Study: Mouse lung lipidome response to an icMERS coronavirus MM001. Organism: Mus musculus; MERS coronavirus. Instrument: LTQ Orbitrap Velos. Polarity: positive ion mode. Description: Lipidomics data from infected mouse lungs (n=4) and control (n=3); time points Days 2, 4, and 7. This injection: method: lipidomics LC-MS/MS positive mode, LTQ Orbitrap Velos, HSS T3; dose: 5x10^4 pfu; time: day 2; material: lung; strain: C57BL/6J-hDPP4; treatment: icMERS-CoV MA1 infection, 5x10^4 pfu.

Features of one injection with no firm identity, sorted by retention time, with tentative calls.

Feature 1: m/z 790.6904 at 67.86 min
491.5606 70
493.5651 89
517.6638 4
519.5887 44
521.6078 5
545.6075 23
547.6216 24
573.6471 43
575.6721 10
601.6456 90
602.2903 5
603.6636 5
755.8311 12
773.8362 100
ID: The ion is C49H92NO6+. A better scan would help confirm this.

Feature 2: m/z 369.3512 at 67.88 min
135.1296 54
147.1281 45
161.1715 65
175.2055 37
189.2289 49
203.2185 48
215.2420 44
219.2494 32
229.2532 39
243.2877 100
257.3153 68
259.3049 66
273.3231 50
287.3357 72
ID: The ion is C27H45+. A better scan would help confirm this. Much of the strong signal is not assigned to this ion.

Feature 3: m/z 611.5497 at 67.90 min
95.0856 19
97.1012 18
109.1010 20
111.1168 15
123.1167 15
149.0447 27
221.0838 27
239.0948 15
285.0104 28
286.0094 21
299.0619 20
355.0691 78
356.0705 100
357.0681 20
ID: Small ions: 123.1167 C9H15+, 111.1168 C8H15+, 109.1010 C8H13+, 97.1012 C7H13+, 95.0856 C7H11+.

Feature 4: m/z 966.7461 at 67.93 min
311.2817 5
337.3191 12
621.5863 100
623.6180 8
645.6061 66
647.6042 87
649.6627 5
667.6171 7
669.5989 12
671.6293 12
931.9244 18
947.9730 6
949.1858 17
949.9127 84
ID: The ion is C63H100NO6+. A better scan would help confirm this.
Fragment ions: 623.6180: C44H79O+; 645.6061: C39H81O6+; 649.6627: C47H85+; 667.6171: C49H79+; 671.6293: C45H83O3+

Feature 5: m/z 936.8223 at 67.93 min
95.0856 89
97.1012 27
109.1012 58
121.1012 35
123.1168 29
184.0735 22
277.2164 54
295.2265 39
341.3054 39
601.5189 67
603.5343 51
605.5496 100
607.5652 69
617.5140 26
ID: Likely formula C57H106O8 ([M+NH4]+, ion C57H110NO8+).
Fragment ions: 95.0856: C7H11+; 97.1012: C7H13+; 109.1012: C8H13+; 121.1012: C9H13+; 123.1168: C9H15+; 277.2164: C18H29O2+; 295.2265: C18H31O3+; 341.3054: C21H41O3+; 603.5343: C39H71O4+; 605.5496: C39H73O4+; 607.5652: C39H75O4+

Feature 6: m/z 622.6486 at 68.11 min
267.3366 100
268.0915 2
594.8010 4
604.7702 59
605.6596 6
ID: Tentative composition C41H84NO2+. A better scan would help confirm this. Much of the strong signal is not assigned to this ion.

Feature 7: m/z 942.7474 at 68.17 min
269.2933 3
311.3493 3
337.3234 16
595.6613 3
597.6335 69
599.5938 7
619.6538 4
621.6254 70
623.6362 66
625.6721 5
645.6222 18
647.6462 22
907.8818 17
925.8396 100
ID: The ion is C61H100NO6+. Class: Glycerolipids. A better scan would help confirm this.
Fragment ions: 597.6335: C43H81+; 599.5938: C38H79O4+; 623.6362: C41H83O3+; 645.6222: C43H81O3+; 647.6462: C47H83+

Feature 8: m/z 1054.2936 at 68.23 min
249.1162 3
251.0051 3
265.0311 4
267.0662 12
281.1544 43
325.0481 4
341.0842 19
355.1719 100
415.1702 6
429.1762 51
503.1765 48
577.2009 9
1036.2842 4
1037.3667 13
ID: Likely siloxane background ion. A better scan would help confirm this.

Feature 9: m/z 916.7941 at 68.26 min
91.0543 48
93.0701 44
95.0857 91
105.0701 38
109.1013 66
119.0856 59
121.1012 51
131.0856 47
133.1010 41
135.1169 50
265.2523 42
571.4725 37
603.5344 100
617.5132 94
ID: Tentative composition C57H106NO7+.
Fragment ions: 91.0543: C7H7+; 93.0701: C7H9+; 95.0857: C7H11+; 105.0701: C8H9+; 109.1013: C8H13+; 119.0856: C9H11+; 121.1012: C9H13+; 131.0856: C10H11+; 133.1010: C10H13+; 135.1169: C10H15+; 265.2523: C18H33O+; 571.4725: C37H63O4+; 603.5344: C39H71O4+; 617.5132: C39H69O5+

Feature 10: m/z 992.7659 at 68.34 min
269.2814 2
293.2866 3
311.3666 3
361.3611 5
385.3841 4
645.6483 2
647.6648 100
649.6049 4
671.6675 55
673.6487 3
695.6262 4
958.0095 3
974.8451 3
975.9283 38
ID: The ion is C65H102NO6+. A better scan would help confirm this.

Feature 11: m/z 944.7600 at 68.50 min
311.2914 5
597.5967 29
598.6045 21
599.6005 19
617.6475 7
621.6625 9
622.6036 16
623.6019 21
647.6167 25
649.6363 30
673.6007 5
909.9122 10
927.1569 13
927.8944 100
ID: The ion is C61H102NO6+. A better scan would help confirm this.
Fragment ions: 597.5967: C42H77O+; 623.6019: C40H79O4+; 647.6167: C46H79O+

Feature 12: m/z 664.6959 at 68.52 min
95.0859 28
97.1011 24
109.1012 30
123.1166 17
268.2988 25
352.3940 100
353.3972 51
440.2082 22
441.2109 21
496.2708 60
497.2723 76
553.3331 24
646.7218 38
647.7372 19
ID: Small ions: 109.1012 C8H13+, 97.1011 C7H13+, 95.0859 C7H11+.

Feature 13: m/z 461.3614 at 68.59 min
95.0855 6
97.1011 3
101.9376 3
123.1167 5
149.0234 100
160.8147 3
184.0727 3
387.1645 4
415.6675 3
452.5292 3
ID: Likely formula C29H48O4 ([M+H]+, ion C29H49O4+).
Fragment ions: 95.0855: C7H11+; 123.1167: C9H15+; 149.0234: C8H5O3+
Ranked candidates for C29H48O4 [M+H]+: 1-O-decyl 2-O-undecyl benzene-1,2-dicarboxylate, CCCCCCCCCCCOC(=O)c1ccccc1C(=O)OCCCCCCCCCC (0.19); 2-henicosoxycarbonylbenzoic acid, CCCCCCCCCCCCCCCCCCCCCOC(=O)c1ccccc1C(=O)O (0.07); 1-O-decyl 2-O-(9-methyldecyl) benzene-1,2-dicarboxylate, CCCCCCCCCCOC(=O)c1ccccc1C(=O)OCCCCCCCCC(C)C (0.03); none of these (0.71)

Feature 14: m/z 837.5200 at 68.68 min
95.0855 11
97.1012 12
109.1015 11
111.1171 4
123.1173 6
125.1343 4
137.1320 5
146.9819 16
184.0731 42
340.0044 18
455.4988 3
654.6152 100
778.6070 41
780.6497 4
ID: Small ions: 123.1173 C9H15+, 109.1015 C8H13+, 97.1012 C7H13+, 95.0855 C7H11+.

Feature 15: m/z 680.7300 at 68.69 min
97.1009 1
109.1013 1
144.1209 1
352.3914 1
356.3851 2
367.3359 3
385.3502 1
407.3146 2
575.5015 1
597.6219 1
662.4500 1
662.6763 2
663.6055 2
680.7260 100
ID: Small ions: 109.1013 C8H13+, 97.1009 C7H13+.

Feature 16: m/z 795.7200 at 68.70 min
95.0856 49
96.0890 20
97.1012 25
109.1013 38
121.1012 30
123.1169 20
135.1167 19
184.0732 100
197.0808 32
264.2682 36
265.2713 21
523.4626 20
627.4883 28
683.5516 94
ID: Small ions: 135.1167 C10H15+, 123.1169 C9H15+, 121.1012 C9H13+, 109.1013 C8H13+, 97.1012 C7H13+, 95.0856 C7H11+.

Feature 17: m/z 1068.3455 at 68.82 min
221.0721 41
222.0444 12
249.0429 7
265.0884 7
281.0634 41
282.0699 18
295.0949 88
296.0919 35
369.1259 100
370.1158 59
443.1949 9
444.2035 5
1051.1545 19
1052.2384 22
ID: Likely siloxane background ion. A better scan would help confirm this.

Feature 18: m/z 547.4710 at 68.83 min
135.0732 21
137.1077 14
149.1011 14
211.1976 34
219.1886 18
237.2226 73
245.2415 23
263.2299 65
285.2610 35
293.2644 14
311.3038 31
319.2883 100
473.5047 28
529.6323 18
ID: The ion is C35H63O4+. A better scan would help confirm this.

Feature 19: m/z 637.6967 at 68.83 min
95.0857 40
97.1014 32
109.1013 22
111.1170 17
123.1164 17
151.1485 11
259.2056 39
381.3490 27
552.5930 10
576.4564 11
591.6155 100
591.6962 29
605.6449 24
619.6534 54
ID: Neutral losses: CH2O2 to 591.6962. Small ions: 151.1485 C11H19+, 111.1170 C8H15+, 109.1013 C8H13+, 97.1014 C7H13+, 95.0857 C7H11+.

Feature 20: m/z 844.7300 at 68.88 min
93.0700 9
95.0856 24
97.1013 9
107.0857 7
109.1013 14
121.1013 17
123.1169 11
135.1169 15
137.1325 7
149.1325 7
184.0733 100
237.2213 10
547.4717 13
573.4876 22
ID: Small ions: 149.1325 C11H17+, 137.1325 C10H17+, 135.1169 C10H15+, 123.1169 C9H15+, 121.1013 C9H13+, 109.1013 C8H13+, 107.0857 C8H11+, 97.1013 C7H13+, 95.0856 C7H11+, 93.0700 C7H9+.

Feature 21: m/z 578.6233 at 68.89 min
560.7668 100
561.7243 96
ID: Tentative composition C39H80NO+. A better scan would help confirm this.

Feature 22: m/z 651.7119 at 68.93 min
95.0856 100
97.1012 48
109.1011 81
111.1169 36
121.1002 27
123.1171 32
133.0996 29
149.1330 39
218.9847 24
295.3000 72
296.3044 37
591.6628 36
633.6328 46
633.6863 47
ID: Small ions: 149.1330 C11H17+, 123.1171 C9H15+, 111.1169 C8H15+, 109.1011 C8H13+, 97.1012 C7H13+, 95.0856 C7H11+.

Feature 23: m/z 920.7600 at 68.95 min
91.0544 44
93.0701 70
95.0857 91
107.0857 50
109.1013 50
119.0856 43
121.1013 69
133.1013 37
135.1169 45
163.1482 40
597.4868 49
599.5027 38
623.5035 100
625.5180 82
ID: Tentative composition C59H102NO6+.
Fragment ions: 91.0544: C7H7+; 93.0701: C7H9+; 95.0857: C7H11+; 107.0857: C8H11+; 109.1013: C8H13+; 119.0856: C9H11+; 121.1013: C9H13+; 133.1013: C10H13+; 135.1169: C10H15+; 163.1482: C12H19+; 597.4868: C39H65O4+; 599.5027: C39H67O4+; 623.5035: C41H67O4+; 625.5180: C41H69O4+

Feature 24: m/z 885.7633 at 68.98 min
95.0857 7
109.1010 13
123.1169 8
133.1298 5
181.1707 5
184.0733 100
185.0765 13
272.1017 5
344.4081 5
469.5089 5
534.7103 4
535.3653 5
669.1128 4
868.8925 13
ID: Small ions: 123.1169 C9H15+, 109.1010 C8H13+, 95.0857 C7H11+.

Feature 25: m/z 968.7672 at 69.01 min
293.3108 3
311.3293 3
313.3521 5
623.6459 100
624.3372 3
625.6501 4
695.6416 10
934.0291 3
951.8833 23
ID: Likely formula C63H98O6 ([M+NH4]+, ion C63H102NO6+).
Fragment ions: 623.6459: C45H83+

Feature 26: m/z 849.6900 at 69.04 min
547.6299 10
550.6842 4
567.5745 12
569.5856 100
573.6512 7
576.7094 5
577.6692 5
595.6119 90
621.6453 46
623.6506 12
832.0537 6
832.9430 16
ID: Tentative composition C53H94NaO6+.
Fragment ions: 567.5745: C37H75O3+; 569.5856: C37H77O3+; 577.6692: C41H85+

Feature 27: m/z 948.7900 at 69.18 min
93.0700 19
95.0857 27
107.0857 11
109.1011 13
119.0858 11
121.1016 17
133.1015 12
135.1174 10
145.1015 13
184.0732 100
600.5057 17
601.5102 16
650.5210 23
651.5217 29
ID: Small ions: 145.1015 C11H13+, 135.1174 C10H15+, 133.1015 C10H13+, 121.1016 C9H13+, 119.0858 C9H11+, 109.1011 C8H13+, 107.0857 C8H11+, 95.0857 C7H11+, 93.0700 C7H9+.

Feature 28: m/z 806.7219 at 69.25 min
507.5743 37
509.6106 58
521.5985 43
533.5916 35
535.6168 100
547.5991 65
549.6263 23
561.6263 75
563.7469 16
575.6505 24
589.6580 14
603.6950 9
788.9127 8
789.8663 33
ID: Tentative composition C50H96NO6+.

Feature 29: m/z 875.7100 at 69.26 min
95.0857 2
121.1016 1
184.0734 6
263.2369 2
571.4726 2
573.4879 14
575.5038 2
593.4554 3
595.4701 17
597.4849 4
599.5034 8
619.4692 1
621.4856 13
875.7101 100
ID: Small ions: 121.1016 C9H13+, 95.0857 C7H11+.
